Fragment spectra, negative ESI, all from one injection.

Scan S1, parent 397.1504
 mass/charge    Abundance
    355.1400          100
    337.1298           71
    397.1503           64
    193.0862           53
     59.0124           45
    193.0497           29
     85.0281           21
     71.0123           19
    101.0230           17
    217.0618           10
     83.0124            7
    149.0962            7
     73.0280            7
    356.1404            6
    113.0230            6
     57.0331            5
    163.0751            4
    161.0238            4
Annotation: Neutral losses: C2H2O to 355.1400, C2H4O2 to 337.1298. CE 27.5.

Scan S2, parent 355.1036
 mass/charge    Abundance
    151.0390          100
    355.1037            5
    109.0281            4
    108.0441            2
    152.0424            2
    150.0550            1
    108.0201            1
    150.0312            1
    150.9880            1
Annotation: Ion C16H19O9-, likely [M-H]- of C16H20O9; structure open. CE 27.5.

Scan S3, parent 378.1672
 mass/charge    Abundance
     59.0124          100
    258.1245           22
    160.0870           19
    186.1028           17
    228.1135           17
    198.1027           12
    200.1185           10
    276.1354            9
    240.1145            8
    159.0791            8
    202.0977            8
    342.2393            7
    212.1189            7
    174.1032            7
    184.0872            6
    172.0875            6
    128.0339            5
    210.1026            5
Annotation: Tentative composition C18H24N3O6-. CE 27.5.
Peaks: 172.0875: C10H10N3-; 174.1032: C10H12N3-; 212.1189: C13H14N3- loss of C5H10O6; 240.1145: C14H14N3O- loss of C4H10O5; 258.1245: C14H16N3O2- loss of C4H8O4; 276.1354: C14H18N3O3- loss of C4H6O3

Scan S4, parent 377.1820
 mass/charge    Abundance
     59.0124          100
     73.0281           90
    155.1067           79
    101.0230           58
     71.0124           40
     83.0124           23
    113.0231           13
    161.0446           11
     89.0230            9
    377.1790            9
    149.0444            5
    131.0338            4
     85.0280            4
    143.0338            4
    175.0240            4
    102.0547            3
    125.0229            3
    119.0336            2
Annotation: Ion C17H29O9-, likely [M-H]- of C17H30O9; structure open. CE 27.5.

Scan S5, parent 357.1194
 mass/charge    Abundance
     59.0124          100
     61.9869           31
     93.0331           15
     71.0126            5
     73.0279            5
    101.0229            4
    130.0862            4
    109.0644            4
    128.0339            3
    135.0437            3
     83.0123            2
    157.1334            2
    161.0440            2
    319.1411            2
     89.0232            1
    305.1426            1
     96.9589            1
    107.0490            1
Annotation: Tentative composition C16H21O9-. CE 27.5.

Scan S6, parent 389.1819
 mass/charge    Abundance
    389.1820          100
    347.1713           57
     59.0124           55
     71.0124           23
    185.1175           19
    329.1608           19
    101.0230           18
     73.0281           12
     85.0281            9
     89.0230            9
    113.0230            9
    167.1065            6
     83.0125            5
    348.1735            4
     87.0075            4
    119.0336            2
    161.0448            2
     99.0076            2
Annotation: Neutral losses: C2H2O to 347.1713, C2H4O2 to 329.1608. CE 27.5.

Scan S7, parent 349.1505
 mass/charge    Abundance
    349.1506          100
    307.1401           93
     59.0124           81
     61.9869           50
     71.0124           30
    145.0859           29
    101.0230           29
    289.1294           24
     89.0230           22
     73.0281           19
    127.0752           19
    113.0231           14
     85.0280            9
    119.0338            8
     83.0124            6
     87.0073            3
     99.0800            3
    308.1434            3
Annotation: The ion is C15H25O9-. CE 27.5.

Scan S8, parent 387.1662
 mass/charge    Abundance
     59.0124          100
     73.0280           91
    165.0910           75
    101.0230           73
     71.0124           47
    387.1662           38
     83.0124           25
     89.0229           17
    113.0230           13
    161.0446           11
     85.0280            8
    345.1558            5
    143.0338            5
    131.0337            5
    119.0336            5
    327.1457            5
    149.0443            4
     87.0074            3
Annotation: Tentative composition C18H27O9-. This spectrum alone may not be enough to confirm it. CE 27.5.

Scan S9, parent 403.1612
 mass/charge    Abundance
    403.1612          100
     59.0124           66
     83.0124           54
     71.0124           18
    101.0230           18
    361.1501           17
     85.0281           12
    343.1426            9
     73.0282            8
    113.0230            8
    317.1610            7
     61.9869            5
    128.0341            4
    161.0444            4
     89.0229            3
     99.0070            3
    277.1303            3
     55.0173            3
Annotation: Tentative composition C18H27O10-. CE 27.5.

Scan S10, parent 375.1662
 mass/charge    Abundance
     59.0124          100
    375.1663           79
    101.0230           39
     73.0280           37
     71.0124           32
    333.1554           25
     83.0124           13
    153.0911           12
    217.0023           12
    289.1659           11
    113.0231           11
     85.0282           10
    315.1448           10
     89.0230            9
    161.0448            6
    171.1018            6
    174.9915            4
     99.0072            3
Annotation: Neutral losses: C2H2O to 333.1554, C3H2O3 to 289.1659. CE 27.5.

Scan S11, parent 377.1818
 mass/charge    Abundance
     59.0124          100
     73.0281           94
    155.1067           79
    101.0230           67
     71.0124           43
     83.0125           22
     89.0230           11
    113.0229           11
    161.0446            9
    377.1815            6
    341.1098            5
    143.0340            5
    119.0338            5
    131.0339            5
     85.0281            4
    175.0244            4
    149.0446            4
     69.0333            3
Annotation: Ion C17H29O9-, likely [M-H]- of C17H30O9; structure open. CE 27.5.

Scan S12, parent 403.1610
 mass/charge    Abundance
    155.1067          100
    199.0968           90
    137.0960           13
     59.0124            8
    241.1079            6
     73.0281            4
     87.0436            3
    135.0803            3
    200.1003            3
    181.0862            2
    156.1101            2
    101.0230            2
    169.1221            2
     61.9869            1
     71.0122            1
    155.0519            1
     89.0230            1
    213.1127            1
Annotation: Ion C18H27O10-, likely [M-H]- of C18H28O10; structure open. CE 27.5.

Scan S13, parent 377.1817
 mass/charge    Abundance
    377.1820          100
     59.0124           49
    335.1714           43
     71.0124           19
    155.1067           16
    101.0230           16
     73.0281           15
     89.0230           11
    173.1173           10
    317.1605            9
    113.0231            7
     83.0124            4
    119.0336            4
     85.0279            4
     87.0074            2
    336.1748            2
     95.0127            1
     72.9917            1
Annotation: Neutral losses: C2H2O to 335.1714, C2H4O2 to 317.1605. CE 27.5.

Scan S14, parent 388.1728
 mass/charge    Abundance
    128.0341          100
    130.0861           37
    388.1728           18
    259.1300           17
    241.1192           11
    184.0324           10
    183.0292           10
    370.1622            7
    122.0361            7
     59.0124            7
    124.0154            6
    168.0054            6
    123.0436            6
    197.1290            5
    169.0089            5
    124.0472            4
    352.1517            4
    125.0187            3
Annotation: The ion is C16H26N3O8-. CE 27.5.

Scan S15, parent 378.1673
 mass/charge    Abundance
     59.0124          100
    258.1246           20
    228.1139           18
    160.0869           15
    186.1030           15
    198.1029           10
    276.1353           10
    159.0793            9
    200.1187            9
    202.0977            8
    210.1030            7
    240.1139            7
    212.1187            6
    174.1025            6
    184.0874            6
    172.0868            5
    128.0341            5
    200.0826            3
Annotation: Tentative composition C18H24N3O6-. CE 27.5.
Peaks: 184.0874: C11H10N3- loss of C7H14O6; 228.1139: C13H14N3O- loss of C5H10O5; 240.1139: C14H14N3O- loss of C4H10O5; 258.1246: C14H16N3O2- loss of C4H8O4; 276.1353: C14H18N3O3- loss of C4H6O3

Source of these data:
Organism listed for the study: Physcomitrium patens
Mass spectrometer: Q Exactive
Study: Reference metabolome of Physcomitrium patens, several tissues, redundant spectra removed
